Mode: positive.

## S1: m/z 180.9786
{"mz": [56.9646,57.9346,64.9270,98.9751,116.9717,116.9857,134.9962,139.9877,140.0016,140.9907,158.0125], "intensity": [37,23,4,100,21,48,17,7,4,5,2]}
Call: Reads as inorganic or metal-containing ion. (p = 0.80) The spectrum may be mixed. RT = 12.3 min Collision energy 35.

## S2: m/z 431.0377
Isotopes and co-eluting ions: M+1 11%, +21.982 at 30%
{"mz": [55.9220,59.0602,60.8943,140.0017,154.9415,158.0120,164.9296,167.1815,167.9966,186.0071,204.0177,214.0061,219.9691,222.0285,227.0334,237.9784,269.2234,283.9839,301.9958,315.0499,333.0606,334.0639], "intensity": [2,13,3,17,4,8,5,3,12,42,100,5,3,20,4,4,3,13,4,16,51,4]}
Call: Mass differences fit H3PO4 to 333.0606. Fragments with one fitting formula: 59.0602 C2H7N2+. RT = 12.4 min Collision energy 35.

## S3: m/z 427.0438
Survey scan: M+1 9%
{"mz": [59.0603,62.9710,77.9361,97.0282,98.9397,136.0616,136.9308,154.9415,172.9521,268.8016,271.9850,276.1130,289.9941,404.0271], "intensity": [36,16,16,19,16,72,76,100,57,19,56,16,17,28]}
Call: Fragments with one fitting formula: 136.0616 C5H6N5+, 97.0282 C5H5O2+, 59.0603 C2H7N2+. Often a marker: 136.0616 (protonated adenine); isomers are possible. RT = 12.3 min Collision energy 35.

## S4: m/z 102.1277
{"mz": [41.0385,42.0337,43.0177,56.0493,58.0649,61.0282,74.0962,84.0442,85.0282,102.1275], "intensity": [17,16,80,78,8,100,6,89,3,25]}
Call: Ion formula C6H16N+; adduct and structure open. Some main peaks are unassigned, so the spectrum may be mixed. The spectrum may be mixed. RT = 12.4 min Collision energy 35.

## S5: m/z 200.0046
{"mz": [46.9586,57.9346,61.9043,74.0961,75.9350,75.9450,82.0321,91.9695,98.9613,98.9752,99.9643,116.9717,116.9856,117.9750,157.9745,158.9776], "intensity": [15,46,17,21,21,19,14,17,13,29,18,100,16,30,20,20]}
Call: Reads as inorganic or metal-containing ion. (p = 0.65) The spectrum may be mixed. RT = 12.3 min Collision energy 35.

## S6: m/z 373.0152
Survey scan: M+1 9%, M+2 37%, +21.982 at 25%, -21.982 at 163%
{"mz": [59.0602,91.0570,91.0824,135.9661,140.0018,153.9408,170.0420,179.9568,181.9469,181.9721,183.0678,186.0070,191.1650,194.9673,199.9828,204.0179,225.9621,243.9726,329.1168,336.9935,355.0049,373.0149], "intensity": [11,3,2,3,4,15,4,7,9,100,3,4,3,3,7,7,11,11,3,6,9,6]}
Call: Reads as inorganic or metal-containing ion. (p = 0.80). RT = 12.4 min Collision energy 35.

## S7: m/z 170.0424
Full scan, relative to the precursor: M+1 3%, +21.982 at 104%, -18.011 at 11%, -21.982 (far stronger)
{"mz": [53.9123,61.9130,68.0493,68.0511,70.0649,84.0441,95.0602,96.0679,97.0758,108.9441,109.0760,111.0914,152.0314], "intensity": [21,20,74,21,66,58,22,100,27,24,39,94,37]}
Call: Mass differences fit H2O to 152.0314. Ion formula C5H9NNaO4+; adduct and structure open. Some main peaks are unassigned, so the spectrum may be mixed. RT = 12.4 min Collision energy 35.

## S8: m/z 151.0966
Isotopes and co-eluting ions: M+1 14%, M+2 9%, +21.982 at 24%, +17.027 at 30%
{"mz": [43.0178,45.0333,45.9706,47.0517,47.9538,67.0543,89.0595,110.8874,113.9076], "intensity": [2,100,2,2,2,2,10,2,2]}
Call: Tentatively Triethylene glycol, OCCOCCOCCO (C6H14O4, [M+H]+). Likely class: Organooxygen compounds. (p = 0.51). RT = 12.3 min Collision energy 35.
Chance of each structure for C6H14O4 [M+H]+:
51% Triethylene glycol, OCCOCCOCCO
49% something else

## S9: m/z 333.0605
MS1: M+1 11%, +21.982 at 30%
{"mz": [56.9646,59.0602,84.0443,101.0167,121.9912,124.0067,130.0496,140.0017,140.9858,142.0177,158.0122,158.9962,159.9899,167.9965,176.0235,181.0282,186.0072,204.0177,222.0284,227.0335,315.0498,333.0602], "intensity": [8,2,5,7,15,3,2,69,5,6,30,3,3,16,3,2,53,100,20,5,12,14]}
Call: Reads as metal adduct ion. (p = 0.72). RT = 12.4 min Collision energy 35.

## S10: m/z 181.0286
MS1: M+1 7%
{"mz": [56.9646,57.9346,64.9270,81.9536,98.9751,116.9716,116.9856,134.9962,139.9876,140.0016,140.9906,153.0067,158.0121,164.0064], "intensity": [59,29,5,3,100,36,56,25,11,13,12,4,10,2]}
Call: Reads as inorganic or metal-containing ion. (p = 0.80). RT = 12.3 min Collision energy 35.

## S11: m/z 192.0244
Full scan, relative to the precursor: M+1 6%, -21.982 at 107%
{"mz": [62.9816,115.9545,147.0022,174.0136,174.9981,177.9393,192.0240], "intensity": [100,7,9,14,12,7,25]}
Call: Mass differences fit NH3 to 174.9981, H2O to 174.0136, C5H7NO3 to 62.9816. RT = 12.4 min Collision energy 35.

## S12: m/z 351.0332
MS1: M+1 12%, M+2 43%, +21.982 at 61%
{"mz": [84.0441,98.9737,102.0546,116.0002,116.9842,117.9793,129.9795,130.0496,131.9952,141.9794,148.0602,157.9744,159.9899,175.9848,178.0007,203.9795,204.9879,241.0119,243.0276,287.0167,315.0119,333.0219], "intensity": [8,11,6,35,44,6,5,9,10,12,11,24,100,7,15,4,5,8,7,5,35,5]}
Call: Mass differences fit 2 H2O to 315.0119. Fragments with one fitting formula: 148.0602 C5H10NO4+, 130.0496 C5H8NO3+, 84.0441 C4H6NO+. Tentative formulas, best first: C9H12N4O9P+, score 0.15. RT = 12.4 min Collision energy 35.

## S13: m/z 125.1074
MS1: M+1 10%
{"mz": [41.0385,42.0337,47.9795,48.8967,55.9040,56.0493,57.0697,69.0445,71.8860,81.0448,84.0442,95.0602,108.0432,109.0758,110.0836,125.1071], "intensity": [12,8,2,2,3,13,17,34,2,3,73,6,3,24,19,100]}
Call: Mass differences fit C4H8 to 69.0445. Ion formula C7H13N2+; adduct and structure open. Likely class: Azoles. (p = 1.00). RT = 12.4 min Collision energy 35.

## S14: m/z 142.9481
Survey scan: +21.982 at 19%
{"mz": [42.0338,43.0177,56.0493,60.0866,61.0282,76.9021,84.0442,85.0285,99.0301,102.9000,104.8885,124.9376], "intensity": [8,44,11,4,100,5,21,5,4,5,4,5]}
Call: Not annotated. RT = 12.4 min Collision energy 35.

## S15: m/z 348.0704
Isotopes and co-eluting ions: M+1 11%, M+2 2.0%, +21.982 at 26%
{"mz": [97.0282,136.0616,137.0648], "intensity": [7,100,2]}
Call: Likely adenosine 5'-monophosphate, Nc1ncnc2c1ncn2C1OC(COP(=O)(O)O)C(O)C1O (C10H14N5O7P, [M+H]+). Likely class: Purine nucleotides. (p = 0.79). RT = 12.3 min Collision energy 35.
Chance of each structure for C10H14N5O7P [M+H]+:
79% adenosine 5'-monophosphate, Nc1ncnc2c1ncn2C1OC(COP(=O)(O)O)C(O)C1O
5% 2'-Adenylic acid, Nc1ncnc2c1ncn2C1OC(CO)C(O)C1OP(=O)(O)O
4% 3'-AMP, Nc1ncnc2c1ncn2C1OC(CO)C(OP(=O)(O)O)C1O
3% 7-(5-O-phosphono-ribofuranosyl)-7H-purin-2-amine, N=c1nc2ncn(C3OC(COP(=O)(O)O)C(O)C3O)c2c[nH]1
9% something else

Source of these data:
Source: Homo sapiens
Acquired on: Thermo Orbitrap Fusion Lumos Tribrid
Study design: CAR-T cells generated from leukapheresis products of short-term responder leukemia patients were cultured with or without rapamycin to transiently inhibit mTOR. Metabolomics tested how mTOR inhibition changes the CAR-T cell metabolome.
Method: HILIC positive mode
Material: CAR-T cells
Treatment: rapamycin (mTOR inhibitor)
Health: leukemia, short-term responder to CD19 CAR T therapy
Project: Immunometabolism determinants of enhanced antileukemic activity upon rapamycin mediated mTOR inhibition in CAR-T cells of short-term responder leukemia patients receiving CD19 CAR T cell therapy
